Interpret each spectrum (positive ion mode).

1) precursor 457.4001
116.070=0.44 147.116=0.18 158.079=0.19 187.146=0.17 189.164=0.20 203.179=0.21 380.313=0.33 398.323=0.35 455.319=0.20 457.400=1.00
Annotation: Losses from the precursor: C3H9N to 398.323. Fragments with one fitting formula: 147.116 C11H15+, 116.070 C5H10NO2+. Retention time: 397 s.

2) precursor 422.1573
242.109=0.09 252.267=0.06 256.124=0.10 [C15H15FN3+] 257.131=0.04 270.139=1.00 [C16H17FN3+] 271.144=0.17 284.156=0.26 [C17H19FN3+] 342.160=0.10 [C19H21FN3O2+] 344.176=0.13 [C19H23FN3O2+] 422.152=0.35 [precursor]
Annotation: [M+H]+ of C20H24FN3O4S; a weak lead is CC(C)c1nc(N(C)S(C)(=O)=O)nc(-c2ccc(F)cc2)c1C=CC1OCCO1 or something close to it. Retention time: 399 s.

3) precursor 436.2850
95.085=0.18 [C7H11+] 98.981=0.09 109.101=0.08 [C8H13+] 110.098=0.13 264.268=1.00 [C18H34N+] 265.273=0.24 282.279=0.31 [C18H36NO+] 283.281=0.08 362.248=0.15 436.282=0.12 [precursor]
Annotation: Ion C21H43NO6P+, likely [M+H]+ of C21H42NO6P; structure open. This scan alone may not settle the call. Retention time: 401 s.

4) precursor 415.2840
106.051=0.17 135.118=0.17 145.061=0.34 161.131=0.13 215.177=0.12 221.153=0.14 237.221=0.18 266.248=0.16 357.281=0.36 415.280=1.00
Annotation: The ion is C24H40NaO4+. This scan alone may not settle the call. Retention time: 408 s.

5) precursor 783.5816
195.138=0.04 215.178=0.04 221.157=0.03 337.251=0.08 [C24H33O+] 339.267=0.08 [C24H35O+] 355.261=0.21 [C24H35O2+] 356.265=0.06 357.277=1.00 [C24H37O2+] 358.283=0.24 373.274=0.10 [C24H37O3+]
Annotation: [M+H]+ of C48H78O8; a weak lead is CC(CCC(=O)O)C1CCC2C3C(O)CC4CC(OC(=O)CCC(C)C5CCC6C7C(O)CC8CC(O)CCC8(C)C7CC(O)C56C)CCC4(C)C3CCC12C or something close to it. Retention time: 410 s.
Candidates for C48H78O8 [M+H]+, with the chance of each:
  CC(CCC(=O)O)C1CCC2C3C(O)CC4CC(OC(=O)CCC(C)C5CCC6C7C(O)CC8CC(O)CCC8(C)C7CC(O)C56C)CCC4(C)C3CCC12C 0.26
  CC(CCC(=O)OC1CCC2(C)C(C1)CC(O)C1C2CC(O)C2(C)C(C(C)CCC(=O)O)CCC12)C1CCC2C3CCC4CC(O)CCC4(C)C3CC(O)C12C 0.10
  CC(CCC(=O)OC1CCC2(C)C(C1)CC(O)C1C2CC(O)C2(C)C(C(C)CCC(=O)O)CCC12)C1CCC2C3C(O)CC4CC(O)CCC4(C)C3CCC12C 0.07
  other 0.57

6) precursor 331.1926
173.059=0.20 [C11H9O2+] 191.107=0.30 [C12H15O2+] 197.096=0.22 [C14H13O+] 215.106=1.00 [C14H15O2+] 216.108=0.15 225.126=0.35 [C16H17O+] 229.121=0.17 [C15H17O2+] 243.138=0.26 [C16H19O2+] 267.174=0.31 [C19H23O+] 285.184=0.51 [C19H25O2+]
Annotation: [M+H]+ of C20H26O4; a weak lead is CC(C)c1cc(O)c2c(c1O)C1CC3C(C)(C)CCCC23C(=O)O1 or something close to it. Likely class: Prenol lipids. Retention time: 411 s.
Candidates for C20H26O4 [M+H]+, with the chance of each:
  Carnosol, CC(C)c1cc2c(c(O)c1O)C13CCCC(C)(C)C1CC2OC3=O 0.30
  CC(C)c1cc2c(c(O)c1O)C1C3CCC(C)(C)C1CC2OC3=O 0.05
  CC(C)c1cc(O)c2c(c1O)C1CC3C(C)(C)CCCC23C(=O)O1 0.04
  CC(C)C1=CC(=O)C2=C(CCC3C(C)(C)CCCC23C(=O)O)C1=O 0.03
  other 0.58

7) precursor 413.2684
119.083=0.05 147.114=0.05 185.131=0.06 [C14H17+] 211.153=0.05 247.168=0.06 [C16H23O2+] 261.184=0.06 [C17H25O2+] 337.257=0.07 355.261=0.11 356.269=0.07 413.265=1.00 [precursor]
Annotation: Ion C24H38NaO4+, likely [M+Na]+ of C24H38O4; structure open. Likely class: Steroids and steroid derivatives. Retention time: 413 s.
Candidates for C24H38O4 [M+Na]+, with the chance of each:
  Apocholic acid, CC(CCC(=O)O)C1CCC2=C3CCC4CC(O)CCC4(C)C3CC(O)C21C 0.30
  3a,7k-chenodeoxy-cholic-acid, CC(CCC(=O)O)C1CCC2C3C(=O)CC4CC(O)CCC4(C)C3CCC12C 0.17
  7alpha,12alpha-Dihydroxy-5beta-chol-3-en-24-oic Acid, CC(CCC(=O)O)C1CCC2C3C(O)CC4C=CCCC4(C)C3CC(O)C12C 0.03
  other 0.50

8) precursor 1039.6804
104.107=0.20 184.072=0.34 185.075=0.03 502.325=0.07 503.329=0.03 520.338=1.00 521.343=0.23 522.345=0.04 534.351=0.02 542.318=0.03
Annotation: Best ion formula, uncertain: C52H101N2O14P2+. Much of the strong signal is not assigned to this ion. Retention time: 415 s.

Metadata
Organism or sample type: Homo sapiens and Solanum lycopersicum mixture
Acquired on: maXis
Preparation in this study: Extraction in 70/30 MeOH/water, Oasis HLB SPE, resuspension with amitriptyline internal standard. UHPLC on Kinetex C18 or C18 polar columns, Maxis II qTOF, positive mode, triplicate injections.
Material: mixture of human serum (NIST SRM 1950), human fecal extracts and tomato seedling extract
Serum percent: 25
Extract: 70/30 methanol/water, SPE Oasis HLB
Study: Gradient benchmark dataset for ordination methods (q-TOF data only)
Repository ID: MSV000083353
